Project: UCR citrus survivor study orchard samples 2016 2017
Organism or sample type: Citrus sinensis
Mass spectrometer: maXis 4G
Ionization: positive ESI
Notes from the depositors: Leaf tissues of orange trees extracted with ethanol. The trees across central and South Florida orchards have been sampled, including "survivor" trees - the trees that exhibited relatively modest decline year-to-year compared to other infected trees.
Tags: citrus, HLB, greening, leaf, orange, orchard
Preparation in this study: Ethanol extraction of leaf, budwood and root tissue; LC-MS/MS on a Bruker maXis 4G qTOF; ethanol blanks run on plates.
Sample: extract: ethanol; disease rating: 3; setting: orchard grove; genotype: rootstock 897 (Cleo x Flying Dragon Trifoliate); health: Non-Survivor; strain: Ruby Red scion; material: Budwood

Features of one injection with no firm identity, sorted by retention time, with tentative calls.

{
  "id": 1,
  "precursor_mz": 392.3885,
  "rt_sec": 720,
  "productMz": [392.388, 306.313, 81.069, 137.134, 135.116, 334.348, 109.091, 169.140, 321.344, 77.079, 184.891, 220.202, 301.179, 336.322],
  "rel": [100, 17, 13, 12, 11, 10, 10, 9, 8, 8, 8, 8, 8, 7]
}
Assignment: Tentative composition C26H50NO+.

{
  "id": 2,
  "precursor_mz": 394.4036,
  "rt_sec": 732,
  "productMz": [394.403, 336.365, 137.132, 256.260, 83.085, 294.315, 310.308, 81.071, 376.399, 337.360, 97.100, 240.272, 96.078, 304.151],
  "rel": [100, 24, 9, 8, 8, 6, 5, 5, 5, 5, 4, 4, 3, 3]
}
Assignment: Tentative composition C26H52NO+.

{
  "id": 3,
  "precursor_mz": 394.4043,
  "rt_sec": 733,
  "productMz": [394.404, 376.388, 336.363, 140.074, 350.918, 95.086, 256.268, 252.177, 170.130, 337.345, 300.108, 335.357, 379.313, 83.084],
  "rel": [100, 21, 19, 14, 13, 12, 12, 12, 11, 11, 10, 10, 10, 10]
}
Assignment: Tentative composition C26H52NO+.

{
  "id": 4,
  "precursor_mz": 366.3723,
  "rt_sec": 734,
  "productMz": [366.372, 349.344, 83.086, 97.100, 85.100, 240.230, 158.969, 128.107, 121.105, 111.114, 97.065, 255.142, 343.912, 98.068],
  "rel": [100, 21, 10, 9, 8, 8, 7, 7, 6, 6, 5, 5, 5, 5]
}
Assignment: Tentatively the lipid FA 24:1 amide (C24H47NO, [M+H]+).

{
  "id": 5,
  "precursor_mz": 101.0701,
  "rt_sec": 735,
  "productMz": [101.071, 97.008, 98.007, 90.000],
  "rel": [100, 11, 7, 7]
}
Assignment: Tentative composition C4H9N2O+. A better scan would help confirm this.

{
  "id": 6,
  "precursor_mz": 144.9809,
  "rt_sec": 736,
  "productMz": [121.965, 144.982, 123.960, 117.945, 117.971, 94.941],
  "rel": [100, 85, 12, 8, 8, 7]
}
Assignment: Tentative composition C2H7ClO3P+. A better scan would help confirm this. Some main peaks are unassigned, so the spectrum may be mixed.

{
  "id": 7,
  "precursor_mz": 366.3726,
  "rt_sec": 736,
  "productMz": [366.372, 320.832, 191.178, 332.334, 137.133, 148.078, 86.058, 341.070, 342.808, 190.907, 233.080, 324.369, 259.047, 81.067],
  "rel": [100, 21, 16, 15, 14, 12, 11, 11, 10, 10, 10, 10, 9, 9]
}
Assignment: Ion formula C24H48NO+; adduct and structure open. A better scan would help confirm this.

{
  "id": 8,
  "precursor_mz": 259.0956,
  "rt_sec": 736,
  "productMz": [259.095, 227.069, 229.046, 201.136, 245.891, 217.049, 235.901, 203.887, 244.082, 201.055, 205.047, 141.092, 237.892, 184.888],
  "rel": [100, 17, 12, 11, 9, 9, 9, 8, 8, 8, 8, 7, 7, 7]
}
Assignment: Tentative composition C15H15O4+.

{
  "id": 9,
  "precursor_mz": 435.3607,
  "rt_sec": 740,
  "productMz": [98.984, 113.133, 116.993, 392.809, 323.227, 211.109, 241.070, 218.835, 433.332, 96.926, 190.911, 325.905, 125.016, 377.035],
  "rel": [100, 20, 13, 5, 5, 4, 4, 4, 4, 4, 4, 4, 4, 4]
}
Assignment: [M+H]+ of C24H51O4P; best candidate, uncertain: Tris(2-ethylhexyl)phosphate, CCCCC(CC)COP(=O)(OCC(CC)CCCC)OCC(CC)CCCC. Class: Organic phosphoric acids and derivatives.
Fragment ions: 98.984: H4O4P+; 113.133: C8H17+; 211.109: C8H20O4P+
Candidates for C24H51O4P [M+H]+, with the chance of each: Tris(2-ethylhexyl)phosphate, CCCCC(CC)COP(=O)(OCC(CC)CCCC)OCC(CC)CCCC (57%); none of these (43%)

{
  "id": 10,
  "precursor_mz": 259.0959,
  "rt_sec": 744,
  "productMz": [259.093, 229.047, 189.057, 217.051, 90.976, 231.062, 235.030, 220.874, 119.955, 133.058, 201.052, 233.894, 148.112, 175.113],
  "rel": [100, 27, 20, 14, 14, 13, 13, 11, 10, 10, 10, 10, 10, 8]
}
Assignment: Tentative composition C15H15O4+.

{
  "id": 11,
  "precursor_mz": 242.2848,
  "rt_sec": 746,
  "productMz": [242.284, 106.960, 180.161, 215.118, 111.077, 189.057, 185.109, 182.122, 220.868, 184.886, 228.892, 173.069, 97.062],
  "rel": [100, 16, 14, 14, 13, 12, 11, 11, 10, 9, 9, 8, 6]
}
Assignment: Ion formula C16H36N+; adduct and structure open. A better scan would help confirm this.

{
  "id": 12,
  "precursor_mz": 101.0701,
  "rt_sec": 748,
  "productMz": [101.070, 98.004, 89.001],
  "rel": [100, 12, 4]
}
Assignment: Tentative composition C4H9N2O+. A better scan would help confirm this.

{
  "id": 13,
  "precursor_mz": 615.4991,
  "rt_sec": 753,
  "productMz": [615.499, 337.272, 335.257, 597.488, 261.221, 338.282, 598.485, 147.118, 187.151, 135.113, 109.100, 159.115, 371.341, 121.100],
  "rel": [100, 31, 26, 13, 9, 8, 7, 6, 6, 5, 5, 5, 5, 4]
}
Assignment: Likely formula C39H66O5 ([M+H]+, ion C39H67O5+).
Fragment ions: 109.100: C8H13+; 121.100: C9H13+; 147.118: C11H15+; 261.221: C18H29O+; 335.257: C21H35O3+; 337.272: C21H37O3+; 597.488: C39H65O4+; 615.499: C39H67O5+ (precursor)

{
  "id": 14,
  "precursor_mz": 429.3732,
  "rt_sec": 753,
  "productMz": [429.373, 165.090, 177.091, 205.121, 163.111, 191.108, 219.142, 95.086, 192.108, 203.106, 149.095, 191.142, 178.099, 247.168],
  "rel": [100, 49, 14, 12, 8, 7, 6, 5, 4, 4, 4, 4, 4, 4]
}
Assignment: Likely formula C29H48O2 ([M+H]+, ion C29H49O2+).
Fragment ions: 95.086: C7H11+; 149.095: C10H13O+; 163.111: C11H15O+; 165.090: C10H13O2+; 177.091: C11H13O2+; 191.142: C13H19O+; 203.106: C13H15O2+; 205.121: C13H17O2+; 247.168: C16H23O2+; 429.373: C29H49O2+ (precursor)
Candidates for C29H48O2 [M+H]+, with the chance of each: Cc1c(C)c2c(c(C)c1O)C=CC(C)(CCCC(C)CCCC(C)CCCC(C)C)O2 (30%); C=C(C)C(CCC(C)CCCC(C)C)CCC1(C)CCc2c(C)c(O)c(C)c(C)c2O1 (3%); Cc1c(C)c2c(c(C)c1O)CCC(C)(CCCC(C)CCCC(C)CCC1CC1C)O2 (3%); none of these (64%)

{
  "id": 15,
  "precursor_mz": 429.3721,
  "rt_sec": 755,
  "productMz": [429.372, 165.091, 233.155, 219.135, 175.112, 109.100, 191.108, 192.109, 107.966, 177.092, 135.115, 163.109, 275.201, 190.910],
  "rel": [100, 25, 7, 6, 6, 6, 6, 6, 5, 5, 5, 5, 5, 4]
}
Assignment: Tentative composition C29H49O2+.

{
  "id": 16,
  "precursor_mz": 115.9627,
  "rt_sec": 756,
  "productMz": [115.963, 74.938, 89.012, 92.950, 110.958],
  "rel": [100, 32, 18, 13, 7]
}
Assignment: Reads as inorganic or metal-containing ion. A better scan would help confirm this.

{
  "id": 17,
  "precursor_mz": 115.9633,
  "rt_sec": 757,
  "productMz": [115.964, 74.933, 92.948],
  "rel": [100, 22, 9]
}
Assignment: Reads as inorganic or metal-containing ion. A better scan would help confirm this.

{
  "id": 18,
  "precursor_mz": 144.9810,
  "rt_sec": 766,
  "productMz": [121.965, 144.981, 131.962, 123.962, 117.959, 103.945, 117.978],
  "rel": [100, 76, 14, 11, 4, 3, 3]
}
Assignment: Reads as inorganic or metal-containing ion.

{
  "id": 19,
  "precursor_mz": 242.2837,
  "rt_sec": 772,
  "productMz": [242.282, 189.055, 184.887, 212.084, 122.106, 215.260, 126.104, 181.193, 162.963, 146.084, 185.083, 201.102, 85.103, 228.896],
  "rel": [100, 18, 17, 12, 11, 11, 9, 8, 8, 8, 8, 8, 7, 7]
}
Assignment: Tentative composition C16H36N+.

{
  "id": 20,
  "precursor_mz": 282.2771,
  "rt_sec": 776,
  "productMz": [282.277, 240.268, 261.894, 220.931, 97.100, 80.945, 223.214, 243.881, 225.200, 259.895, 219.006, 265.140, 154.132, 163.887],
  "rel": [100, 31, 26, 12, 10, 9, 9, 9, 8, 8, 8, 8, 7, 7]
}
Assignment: Tentative composition C18H36NO+. A better scan would help confirm this.

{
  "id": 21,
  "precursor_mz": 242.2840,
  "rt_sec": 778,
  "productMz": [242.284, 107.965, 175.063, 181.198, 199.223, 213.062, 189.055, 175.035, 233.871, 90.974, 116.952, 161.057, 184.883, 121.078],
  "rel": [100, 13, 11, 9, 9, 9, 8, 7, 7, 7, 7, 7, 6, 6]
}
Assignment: Tentative composition C16H36N+.

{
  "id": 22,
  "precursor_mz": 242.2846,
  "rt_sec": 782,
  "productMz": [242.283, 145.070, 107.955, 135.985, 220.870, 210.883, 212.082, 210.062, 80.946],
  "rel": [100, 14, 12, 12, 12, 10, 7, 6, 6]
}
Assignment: Tentative composition C16H36N+.

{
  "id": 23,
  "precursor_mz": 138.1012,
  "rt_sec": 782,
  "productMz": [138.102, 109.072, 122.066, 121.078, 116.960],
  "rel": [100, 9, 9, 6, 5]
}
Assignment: Ion formula C7H12N3+; adduct and structure open. A better scan would help confirm this.

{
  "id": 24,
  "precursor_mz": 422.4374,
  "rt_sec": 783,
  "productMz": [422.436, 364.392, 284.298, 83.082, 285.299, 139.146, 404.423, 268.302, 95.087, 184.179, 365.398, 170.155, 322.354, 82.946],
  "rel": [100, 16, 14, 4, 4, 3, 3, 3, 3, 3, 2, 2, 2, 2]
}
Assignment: Tentative composition C28H56NO+. A better scan would help confirm this.

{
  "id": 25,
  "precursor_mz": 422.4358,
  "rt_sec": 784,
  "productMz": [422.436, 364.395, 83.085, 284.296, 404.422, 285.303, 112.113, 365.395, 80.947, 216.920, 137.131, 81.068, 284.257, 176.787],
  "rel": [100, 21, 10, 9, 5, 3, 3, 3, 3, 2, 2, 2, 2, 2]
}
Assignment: Tentative composition C28H56NO+.
Fragment ions: 83.085: C6H11+; 112.113: C7H14N+; 137.131: C10H17+; 284.296: C18H38NO+; 364.395: C25H50N+; 404.422: C28H54N+; 422.436: C28H56NO+ (precursor)

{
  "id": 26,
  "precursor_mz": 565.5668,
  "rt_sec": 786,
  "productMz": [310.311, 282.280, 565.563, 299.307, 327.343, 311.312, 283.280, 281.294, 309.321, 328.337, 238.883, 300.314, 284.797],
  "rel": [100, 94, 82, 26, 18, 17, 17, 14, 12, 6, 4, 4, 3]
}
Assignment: Likely N-[2-(hexadecanoylamino)ethyl]octadecanamide, CCCCCCCCCCCCCCCCCC(=O)NCCNC(=O)CCCCCCCCCCCCCCC or a close isomer (C36H72N2O2, [M+H]+). A better scan would help confirm this.
Fragment ions: 281.294: C18H37N2+; 282.280: C18H36NO+; 299.307: C18H39N2O+; 310.311: C20H40NO+; 565.563: C36H73N2O2+ (precursor)
Candidates for C36H72N2O2 [M+H]+, with the chance of each: N-[2-(hexadecanoylamino)ethyl]octadecanamide, CCCCCCCCCCCCCCCCCC(=O)NCCNC(=O)CCCCCCCCCCCCCCC (74%); none of these (26%)

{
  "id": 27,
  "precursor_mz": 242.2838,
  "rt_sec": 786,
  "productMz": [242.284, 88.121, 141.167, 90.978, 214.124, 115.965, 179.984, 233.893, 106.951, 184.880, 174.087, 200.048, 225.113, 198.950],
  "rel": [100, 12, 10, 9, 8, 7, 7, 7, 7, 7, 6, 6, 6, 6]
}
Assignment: Tentative composition C16H36N+.

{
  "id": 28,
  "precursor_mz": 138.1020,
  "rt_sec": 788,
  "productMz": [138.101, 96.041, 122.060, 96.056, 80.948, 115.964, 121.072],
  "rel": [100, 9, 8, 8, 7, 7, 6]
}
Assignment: Tentative composition C7H12N3+.

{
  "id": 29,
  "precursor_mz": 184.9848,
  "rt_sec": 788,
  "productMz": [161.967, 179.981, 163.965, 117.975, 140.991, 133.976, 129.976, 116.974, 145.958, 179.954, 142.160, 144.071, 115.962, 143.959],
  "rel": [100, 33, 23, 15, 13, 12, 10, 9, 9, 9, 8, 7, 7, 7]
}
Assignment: Reads as inorganic or metal-containing ion.
